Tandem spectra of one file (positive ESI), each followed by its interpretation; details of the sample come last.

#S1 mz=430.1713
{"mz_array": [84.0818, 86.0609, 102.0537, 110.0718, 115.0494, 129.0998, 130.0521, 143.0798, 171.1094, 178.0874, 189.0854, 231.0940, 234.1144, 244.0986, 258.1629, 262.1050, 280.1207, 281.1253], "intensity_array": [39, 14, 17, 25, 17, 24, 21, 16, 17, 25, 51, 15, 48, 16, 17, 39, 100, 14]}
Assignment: The ion is C19H28NO10+. A better scan would help confirm this. It comes off at 1.3 min.

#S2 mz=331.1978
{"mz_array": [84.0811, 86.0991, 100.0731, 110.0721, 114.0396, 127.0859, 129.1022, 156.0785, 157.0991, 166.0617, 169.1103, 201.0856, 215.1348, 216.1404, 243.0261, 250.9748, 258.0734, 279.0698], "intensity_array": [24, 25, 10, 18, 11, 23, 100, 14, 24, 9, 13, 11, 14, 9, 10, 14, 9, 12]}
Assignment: Tentative composition C14H27N4O5+. Estimated probability 0.55. It comes off at 1.4 min.
Peak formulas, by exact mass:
  166.0617 C7H8N3O2+ (C7H19NO3 lost)
  129.1022 C6H13N2O+
  127.0859 C6H11N2O+
  110.0721 C5H8N3+
  84.0811 C5H10N+

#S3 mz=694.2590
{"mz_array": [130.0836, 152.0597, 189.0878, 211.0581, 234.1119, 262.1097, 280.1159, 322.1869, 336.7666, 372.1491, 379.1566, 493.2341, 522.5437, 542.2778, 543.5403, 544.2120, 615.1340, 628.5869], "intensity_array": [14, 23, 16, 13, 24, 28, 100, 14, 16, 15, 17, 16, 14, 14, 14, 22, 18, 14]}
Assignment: Tentative composition C29H44NO18+. A better scan would help confirm this. It comes off at 1.4 min.

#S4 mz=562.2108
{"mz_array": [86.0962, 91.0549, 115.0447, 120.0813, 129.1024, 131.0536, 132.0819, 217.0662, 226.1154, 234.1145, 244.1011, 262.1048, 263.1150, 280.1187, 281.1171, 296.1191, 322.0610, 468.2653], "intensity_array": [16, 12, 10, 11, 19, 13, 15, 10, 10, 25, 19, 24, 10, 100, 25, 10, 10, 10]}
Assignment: Tentative composition C24H36NO14+. A better scan would help confirm this. Estimated probability 0.72. It comes off at 1.3 min.
Peak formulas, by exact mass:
  322.0610 C7H16NO13+
  281.1171 C18H17O3+
  280.1187 C14H18NO5+
  120.0813 C8H10N+
  91.0549 C7H7+
  86.0962 C5H12N+

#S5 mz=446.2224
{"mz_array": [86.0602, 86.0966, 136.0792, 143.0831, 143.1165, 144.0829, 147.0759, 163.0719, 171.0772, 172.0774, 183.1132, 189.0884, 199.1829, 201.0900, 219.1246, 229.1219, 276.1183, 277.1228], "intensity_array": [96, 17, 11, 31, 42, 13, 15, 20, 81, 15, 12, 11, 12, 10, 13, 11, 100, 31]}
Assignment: Ion C18H32N5O8+, likely [M+H]+ of C18H31N5O8; structure open. A better scan would help confirm this. Estimated probability 0.81. It comes off at 1.6 min.
Peak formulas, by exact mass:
  276.1183 C10H18N3O6+ (C8H14N2O2 lost)
  229.1219 C15H17O2+
  219.1246 C11H15N4O+
  201.0900 C13H13O2+
  183.1132 C9H15N2O2+
  171.0772 C7H11N2O3+
  163.0719 C5H11N2O4+
  147.0759 C5H11N2O3+
  86.0966 C5H12N+
  86.0602 C4H8NO+

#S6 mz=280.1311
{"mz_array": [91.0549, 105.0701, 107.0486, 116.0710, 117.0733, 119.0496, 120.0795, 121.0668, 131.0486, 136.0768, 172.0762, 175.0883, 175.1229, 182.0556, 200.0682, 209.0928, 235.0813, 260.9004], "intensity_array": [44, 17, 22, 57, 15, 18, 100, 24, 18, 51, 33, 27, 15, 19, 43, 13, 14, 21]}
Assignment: Tentative composition C13H18N3O4+. A better scan would help confirm this. It comes off at 1.7 min.

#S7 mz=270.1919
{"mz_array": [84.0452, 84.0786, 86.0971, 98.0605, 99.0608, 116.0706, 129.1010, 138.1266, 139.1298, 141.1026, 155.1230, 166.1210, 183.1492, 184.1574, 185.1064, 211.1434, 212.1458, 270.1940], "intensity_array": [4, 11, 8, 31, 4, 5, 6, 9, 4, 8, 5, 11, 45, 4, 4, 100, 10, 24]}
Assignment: Tentatively cyclo(L-Leu-Arg), CC(C)CC1NC(=O)C(CCCNC(=N)N)NC1=O or a related isomer (C12H23N5O2, [M+H]+). Likely class: Carboxylic acids and derivatives. Estimated probability 0.51. It comes off at 1.6 min.
Peak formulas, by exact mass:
  270.1940 C12H24N5O2+ (precursor)
  211.1434 C11H19N2O2+ (CH5N3 lost)
  183.1492 C10H19N2O+ (C2H5N3O lost)
  166.1210 C8H14N4+•
  141.1026 C7H13N2O+ (C5H11N3O lost)
  116.0706 C5H10NO2+ (C7H14N4 lost)
  98.0605 C5H8NO+ (C7H16N4O lost)
  86.0971 C5H12N+ (C7H12N4O2 lost)
  84.0452 C4H6NO+ (C8H18N4O lost)
Chance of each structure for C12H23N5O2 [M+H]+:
  0.44 cyclo(L-Leu-Arg), CC(C)CC1NC(=O)C(CCCNC(=N)N)NC1=O
  0.07 CCC(C)C1NC(=O)C(CCCNC(=N)N)NC1=O (in silico)
  0.49 something else

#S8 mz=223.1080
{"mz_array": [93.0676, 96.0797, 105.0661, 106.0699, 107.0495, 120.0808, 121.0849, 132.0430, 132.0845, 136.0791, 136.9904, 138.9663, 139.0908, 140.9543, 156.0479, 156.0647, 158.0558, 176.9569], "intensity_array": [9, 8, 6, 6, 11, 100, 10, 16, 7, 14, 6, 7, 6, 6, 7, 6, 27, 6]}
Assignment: Ion C11H15N2O3+, likely [M+H]+ of C11H14N2O3; structure open. Likely class: Carboxylic acids and derivatives. Estimated probability 0.80. It comes off at 1.3 min.
Peak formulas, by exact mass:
  156.0647 C7H10NO3+ (C4H5N lost)
  120.0808 C8H10N+ (C3H5NO3 lost)
  107.0495 C7H7O+ (C4H8N2O2 lost)
  105.0661 C3H9N2O2+ (C8H6O lost)

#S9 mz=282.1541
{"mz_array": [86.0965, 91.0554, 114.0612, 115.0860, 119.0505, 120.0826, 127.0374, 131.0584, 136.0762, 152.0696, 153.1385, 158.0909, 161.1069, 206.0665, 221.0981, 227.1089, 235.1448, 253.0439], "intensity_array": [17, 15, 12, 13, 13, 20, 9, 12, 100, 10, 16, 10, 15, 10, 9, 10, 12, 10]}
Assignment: By mass alone: 153.1385 C9H17N2+, 136.0762 C8H10NO+, 115.0860 C5H11N2O+, 86.0965 C5H12N+. It comes off at 1.5 min.

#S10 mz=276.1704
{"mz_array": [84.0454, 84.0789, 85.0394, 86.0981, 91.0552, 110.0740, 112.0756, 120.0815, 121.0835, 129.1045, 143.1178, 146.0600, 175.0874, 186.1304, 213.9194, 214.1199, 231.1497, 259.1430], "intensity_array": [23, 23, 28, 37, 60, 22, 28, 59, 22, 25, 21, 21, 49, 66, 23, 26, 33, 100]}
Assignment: Ion C15H22N3O2+, likely [M+H]+ of C15H21N3O2; structure open. It comes off at 1.4 min.

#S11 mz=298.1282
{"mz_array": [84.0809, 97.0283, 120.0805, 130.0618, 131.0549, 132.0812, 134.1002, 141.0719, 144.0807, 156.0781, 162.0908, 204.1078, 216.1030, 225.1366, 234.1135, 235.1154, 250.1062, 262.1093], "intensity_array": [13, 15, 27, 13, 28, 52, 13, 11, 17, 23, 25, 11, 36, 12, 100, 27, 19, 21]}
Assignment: Ion C14H20NO6+, likely [M+H]+ of C14H19NO6; structure open. Likely class: Carboxylic acids and derivatives. Estimated probability 0.88. It comes off at 1.4 min.
Peak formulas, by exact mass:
  250.1062 C13H16NO4+ (CH4O2 lost)
  234.1135 C13H16NO3+ (CH2O2 + H2O lost)
  225.1366 C12H19NO3+•
  216.1030 C13H14NO2+ (CH6O4 lost)
  162.0908 C10H12NO+ (C4H8O5 lost)
  144.0807 C10H10N+ (C4H10O6 lost)
  132.0812 C9H10N+ (C5H10O6 lost)
  120.0805 C8H10N+ (C6H10O6 lost)
  97.0283 C5H5O2+
  84.0809 C5H10N+
Chance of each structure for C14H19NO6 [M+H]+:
  0.11 O=C(O)C(Cc1ccccc1)NCC(=O)C(O)C(O)CO
  0.09 O=C(O)C(Cc1ccccc1)NCC1(O)OCC(O)C1O
  0.05 O=CC(NC(Cc1ccccc1)C(=O)O)C(O)C(O)CO (in silico)
  0.75 something else

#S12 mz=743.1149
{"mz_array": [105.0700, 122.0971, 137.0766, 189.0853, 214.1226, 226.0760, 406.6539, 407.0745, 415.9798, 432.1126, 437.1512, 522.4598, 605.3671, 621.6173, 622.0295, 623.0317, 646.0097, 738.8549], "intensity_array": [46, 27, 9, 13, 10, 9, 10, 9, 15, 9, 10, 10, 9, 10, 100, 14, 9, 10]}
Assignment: By mass alone: 122.0971 C8H12N+, 105.0700 C8H9+. It comes off at 1.4 min.

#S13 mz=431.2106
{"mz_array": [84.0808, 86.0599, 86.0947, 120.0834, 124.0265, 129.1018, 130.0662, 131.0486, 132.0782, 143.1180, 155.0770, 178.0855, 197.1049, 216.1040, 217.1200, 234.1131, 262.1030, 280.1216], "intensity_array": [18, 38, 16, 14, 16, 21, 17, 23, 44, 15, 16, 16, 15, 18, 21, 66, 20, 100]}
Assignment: Tentative formulas, best first: C22H31N4O3S+ 0.20. By mass alone: 143.1180 C7H15N2O+, 86.0599 C4H8NO+, 84.0808 C5H10N+. It comes off at 1.6 min.

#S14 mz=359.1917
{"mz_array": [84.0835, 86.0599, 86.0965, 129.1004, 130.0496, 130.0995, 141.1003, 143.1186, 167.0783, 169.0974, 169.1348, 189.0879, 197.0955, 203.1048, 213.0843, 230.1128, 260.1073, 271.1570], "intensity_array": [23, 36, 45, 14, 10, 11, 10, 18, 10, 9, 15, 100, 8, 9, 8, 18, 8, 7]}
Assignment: Tentative composition C15H27N4O6+. A better scan would help confirm this. Estimated probability 0.75. It comes off at 1.2 min.
Peak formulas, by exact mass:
  230.1128 C9H16N3O4+ (C6H11NO2 lost)
  189.0879 C7H13N2O4+ (C8H14N2O2 lost)
  169.0974 C8H13N2O2+ (C7H14N2O4 lost)
  143.1186 C7H15N2O+
  130.0496 C5H8NO3+
  86.0965 C5H12N+
  86.0599 C4H8NO+
Chance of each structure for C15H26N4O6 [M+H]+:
  0.08 CCC(C)C(NC(=O)CNC(=O)CNC(=O)C(C)NC(C)=O)C(=O)O (in silico)
  0.03 COC(=O)C(C)NC(=O)C(C)NC(=O)C(C)NC(=O)C(C)NC(C)=O
  0.89 something else

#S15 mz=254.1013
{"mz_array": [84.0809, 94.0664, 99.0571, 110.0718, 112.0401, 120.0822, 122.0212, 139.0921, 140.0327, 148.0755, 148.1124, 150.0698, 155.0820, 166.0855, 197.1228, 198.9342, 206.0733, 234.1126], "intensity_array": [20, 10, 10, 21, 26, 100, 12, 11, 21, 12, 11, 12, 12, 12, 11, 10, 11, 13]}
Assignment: Tentative composition C12H16NO5+. A better scan would help confirm this. It comes off at 1.7 min.

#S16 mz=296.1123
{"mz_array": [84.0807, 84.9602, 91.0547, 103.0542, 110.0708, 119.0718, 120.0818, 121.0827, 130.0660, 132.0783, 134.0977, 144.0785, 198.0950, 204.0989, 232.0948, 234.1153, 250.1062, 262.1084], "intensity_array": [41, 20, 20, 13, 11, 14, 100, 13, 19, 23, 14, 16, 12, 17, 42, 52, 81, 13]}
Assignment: Tentative composition C14H18NO6+. It comes off at 1.3 min.

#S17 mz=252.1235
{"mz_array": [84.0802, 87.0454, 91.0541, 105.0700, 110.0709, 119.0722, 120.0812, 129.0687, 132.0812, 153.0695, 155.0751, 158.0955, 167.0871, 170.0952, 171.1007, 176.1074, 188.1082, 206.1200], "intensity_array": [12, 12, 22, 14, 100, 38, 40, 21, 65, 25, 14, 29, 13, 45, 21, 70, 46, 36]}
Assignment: Ion C13H18NO4+, likely [M+H]+ of C13H17NO4; structure open. Estimated probability 0.82. It comes off at 1.3 min.
Peak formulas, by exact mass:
  176.1074 C11H14NO+ (C2H4O3 lost)
  158.0955 C11H12N+ (C2H6O4 lost)
  153.0695 C12H9+ (CH9NO4 lost)
  132.0812 C9H10N+ (C4H8O4 lost)
  120.0812 C8H10N+ (C5H8O4 lost)
  119.0722 C8H9N+•
  105.0700 C8H9+ (C5H9NO4 lost)
  91.0541 C7H7+ (C6H11NO4 lost)
  84.0802 C5H10N+ (C8H8O4 lost)
Chance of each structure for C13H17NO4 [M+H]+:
  0.07 Dimethachlor OXA, COCCN(C(=O)C(=O)O)c1c(C)cccc1C
  0.03 2-hydroxy-2-[4-(4-methylphenyl)morpholin-2-yl]acetic acid, Cc1ccc(N2CCOC(C(O)C(=O)O)C2)cc1
  0.90 something else

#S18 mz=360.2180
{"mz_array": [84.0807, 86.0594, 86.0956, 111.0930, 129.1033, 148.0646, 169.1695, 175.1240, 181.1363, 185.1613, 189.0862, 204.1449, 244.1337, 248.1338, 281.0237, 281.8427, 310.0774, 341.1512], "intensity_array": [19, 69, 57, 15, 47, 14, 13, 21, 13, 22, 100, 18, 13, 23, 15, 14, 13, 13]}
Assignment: Tentative composition C21H30NO4+. A better scan would help confirm this. Much of the strong signal is not assigned to this ion. It comes off at 1.5 min.

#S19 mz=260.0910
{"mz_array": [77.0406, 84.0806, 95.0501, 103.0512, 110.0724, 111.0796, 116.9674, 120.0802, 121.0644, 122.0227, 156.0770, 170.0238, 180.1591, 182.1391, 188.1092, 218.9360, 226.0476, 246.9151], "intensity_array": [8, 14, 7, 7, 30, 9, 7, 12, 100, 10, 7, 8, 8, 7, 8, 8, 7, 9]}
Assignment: Tentative composition C14H14NO4+. Estimated probability 0.56. It comes off at 1.8 min.
Peak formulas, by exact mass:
  122.0227 C6H4NO2+ (C8H10O2 lost)
  121.0644 C8H9O+ (C6H5NO3 lost)
  120.0802 C8H10N+ (C6H4O4 lost)

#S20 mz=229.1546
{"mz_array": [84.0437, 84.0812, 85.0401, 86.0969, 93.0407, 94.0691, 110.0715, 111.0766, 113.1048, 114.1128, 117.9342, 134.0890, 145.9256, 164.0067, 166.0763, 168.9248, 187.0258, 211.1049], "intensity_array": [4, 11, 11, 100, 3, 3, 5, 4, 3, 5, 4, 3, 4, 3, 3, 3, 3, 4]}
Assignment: Ion C11H21N2O3+, likely [M+H]+ of C11H20N2O3; structure open. Likely class: Carboxylic acids and derivatives. Estimated probability 0.84. It comes off at 1.6 min.
Peak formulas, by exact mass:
  86.0969 C5H12N+ (C6H9NO3 lost)
  85.0401 C3H5N2O+ (C8H16O2 lost)
  84.0812 C5H10N+ (C6H11NO3 lost)

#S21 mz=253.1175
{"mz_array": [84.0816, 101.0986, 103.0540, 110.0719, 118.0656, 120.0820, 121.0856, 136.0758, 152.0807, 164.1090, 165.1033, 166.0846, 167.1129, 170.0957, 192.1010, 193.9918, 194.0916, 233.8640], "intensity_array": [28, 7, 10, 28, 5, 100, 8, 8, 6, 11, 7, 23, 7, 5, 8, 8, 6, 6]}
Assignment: The ion is C12H17N2O4+. A better scan would help confirm this. It comes off at 1.6 min.

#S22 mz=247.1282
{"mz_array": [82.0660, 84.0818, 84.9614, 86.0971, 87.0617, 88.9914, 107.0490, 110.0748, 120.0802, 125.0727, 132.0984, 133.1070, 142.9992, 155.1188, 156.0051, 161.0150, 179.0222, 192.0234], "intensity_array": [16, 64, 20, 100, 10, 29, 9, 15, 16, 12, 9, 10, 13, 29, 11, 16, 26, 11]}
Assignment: The ion is C10H19N2O5+. A better scan would help confirm this. It comes off at 1.5 min.

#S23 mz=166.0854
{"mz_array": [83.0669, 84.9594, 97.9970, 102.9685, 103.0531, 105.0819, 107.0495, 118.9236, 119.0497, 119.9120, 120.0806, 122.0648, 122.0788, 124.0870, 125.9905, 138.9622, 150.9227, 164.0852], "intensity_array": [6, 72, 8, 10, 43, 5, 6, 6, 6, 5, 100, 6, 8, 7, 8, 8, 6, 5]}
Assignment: Tentative composition C9H12NO2+. A better scan would help confirm this. It comes off at 1.8 min.

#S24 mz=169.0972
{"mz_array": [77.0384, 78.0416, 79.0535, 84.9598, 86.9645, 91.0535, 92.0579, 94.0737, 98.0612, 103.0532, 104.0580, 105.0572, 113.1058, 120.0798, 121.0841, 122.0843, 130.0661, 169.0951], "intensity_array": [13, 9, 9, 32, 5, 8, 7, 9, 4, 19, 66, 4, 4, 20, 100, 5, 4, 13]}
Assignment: Tentative composition C8H13N2O2+. Much of the strong signal is not assigned to this ion. It comes off at 1.2 min.

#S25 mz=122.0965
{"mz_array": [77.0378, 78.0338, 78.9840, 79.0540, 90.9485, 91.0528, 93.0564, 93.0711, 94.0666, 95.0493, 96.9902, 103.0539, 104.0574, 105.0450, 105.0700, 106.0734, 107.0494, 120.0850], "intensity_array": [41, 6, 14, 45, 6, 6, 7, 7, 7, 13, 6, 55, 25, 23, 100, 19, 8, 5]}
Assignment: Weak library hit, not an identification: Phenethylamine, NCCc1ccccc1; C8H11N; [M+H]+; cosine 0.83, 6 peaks. Tentative formulas, best first: C8H12N+ 0.85. The first would be C8H11N as [M+H]+. Under C8H12N+: assigned ions: 105.0700 C8H9+, 79.0540 C6H7+, 78.0338 C5H4N+, 77.0378 C6H5+. Neutral losses: NH3 to 105.0700, C2H7N to 77.0378. It comes off at 1.4 min.

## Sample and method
Instrument: maXis
Run details: extract: methanol; strain: Propionibacterium acnes HL027PA1; time: 72 h anaerobic incubation; medium: fecal culture medium with bile salts; method: polar C18 reverse phase, positive ESI, maXis Q-ToF; run type: medium control
Dataset: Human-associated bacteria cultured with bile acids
